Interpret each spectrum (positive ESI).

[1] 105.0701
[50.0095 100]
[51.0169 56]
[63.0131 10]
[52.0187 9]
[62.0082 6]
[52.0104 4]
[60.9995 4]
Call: Composition C8H9+; not identified further. Much of the strong signal is not assigned to this ion. Elutes at 1.4 min.

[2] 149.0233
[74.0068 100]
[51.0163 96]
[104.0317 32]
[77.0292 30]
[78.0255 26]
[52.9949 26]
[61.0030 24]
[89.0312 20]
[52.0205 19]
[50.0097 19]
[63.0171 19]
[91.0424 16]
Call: Ion formula probably C8H5O3+. This scan alone may not settle the call. Much of the strong signal is not assigned to this ion. Elutes at 1.5 min.

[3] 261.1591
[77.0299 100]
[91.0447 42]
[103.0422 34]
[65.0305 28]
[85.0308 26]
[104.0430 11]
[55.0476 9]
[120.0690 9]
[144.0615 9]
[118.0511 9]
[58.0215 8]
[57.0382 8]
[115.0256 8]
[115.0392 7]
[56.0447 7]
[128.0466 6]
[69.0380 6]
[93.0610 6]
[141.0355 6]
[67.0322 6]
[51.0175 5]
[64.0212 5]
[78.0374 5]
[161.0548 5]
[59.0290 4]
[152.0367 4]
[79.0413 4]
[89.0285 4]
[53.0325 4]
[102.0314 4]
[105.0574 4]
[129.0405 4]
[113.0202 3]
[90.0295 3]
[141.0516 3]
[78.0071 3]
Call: Ion formula probably C15H21N2O2+. This scan alone may not settle the call. Much of the strong signal is not assigned to this ion. Elutes at 1.4 min.

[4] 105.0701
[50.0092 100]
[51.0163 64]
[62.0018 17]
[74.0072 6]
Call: Composition C8H9+; not identified further. Much of the strong signal is not assigned to this ion. Elutes at 1.4 min.

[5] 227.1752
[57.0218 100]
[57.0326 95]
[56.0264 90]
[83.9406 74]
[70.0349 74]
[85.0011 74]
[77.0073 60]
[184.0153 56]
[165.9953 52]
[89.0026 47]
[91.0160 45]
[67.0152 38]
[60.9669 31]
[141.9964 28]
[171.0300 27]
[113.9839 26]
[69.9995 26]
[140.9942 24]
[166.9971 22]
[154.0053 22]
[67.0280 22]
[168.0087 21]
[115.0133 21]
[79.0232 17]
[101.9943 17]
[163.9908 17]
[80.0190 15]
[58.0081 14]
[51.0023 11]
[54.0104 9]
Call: Ion formula probably C12H23N2O2+. This scan alone may not settle the call. Much of the strong signal is not assigned to this ion. Elutes at 1.4 min.

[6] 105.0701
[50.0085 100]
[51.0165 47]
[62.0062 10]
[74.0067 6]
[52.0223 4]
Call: Composition C8H9+; not identified further. Much of the strong signal is not assigned to this ion. Elutes at 1.4 min.

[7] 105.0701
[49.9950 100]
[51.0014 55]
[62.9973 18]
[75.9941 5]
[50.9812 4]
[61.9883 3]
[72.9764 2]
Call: Ion formula probably C8H9+. Much of the strong signal is not assigned to this ion. Elutes at 1.4 min.

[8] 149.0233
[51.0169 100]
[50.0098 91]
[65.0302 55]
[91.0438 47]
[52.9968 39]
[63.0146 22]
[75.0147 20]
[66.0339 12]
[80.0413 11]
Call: Ion formula probably C8H5O3+. Much of the strong signal is not assigned to this ion. Elutes at 1.5 min.

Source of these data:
Sample origin: Antarctic bacteria
MS platform: Agilent QTOF
Medium: M2
Treatment: lipopolysaccharide (LPS)
Dataset: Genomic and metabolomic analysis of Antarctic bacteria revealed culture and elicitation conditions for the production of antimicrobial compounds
